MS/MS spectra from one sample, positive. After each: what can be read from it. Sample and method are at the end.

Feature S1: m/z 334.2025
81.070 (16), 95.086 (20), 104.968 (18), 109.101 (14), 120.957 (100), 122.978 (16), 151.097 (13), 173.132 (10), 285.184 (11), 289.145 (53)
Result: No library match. No formula scored well. Mass differences fit C2H7N to 289.145. By mass alone: 151.097 C6H15O4+, 109.101 C8H13+, 95.086 C7H11+, 81.070 C6H9+. Observed at 628 s.

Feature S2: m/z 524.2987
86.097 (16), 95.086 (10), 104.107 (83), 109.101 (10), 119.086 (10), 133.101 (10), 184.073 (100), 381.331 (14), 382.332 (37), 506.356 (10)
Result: Tentatively the lipid PC 16:1;O (C24H46NO9P, [M+H]+). Estimated probability 0.57. Observed at 634 s.
Peak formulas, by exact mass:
86.097 = C5H12N+
95.086 = C7H11+
104.107 = C5H14NO+
109.101 = C8H13+
119.086 = C9H11+
133.101 = C10H13+
184.073 = C5H15NO4P+
382.332 = C23H44NO3+

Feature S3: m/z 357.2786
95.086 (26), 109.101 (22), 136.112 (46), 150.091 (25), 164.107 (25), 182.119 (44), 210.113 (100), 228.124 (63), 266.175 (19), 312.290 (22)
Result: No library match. No formula scored well. By mass alone: 150.091 C9H12NO+, 136.112 C9H14N+, 109.101 C8H13+, 95.086 C7H11+. Observed at 631 s.

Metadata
Source given for the study: Ocean Environmental Samples
Acquired on: Q Exactive
Sample metadata: method: Q Exactive
Data set: 220420 EcoHABMBARI0421 EnvMetabOrbi
Accession: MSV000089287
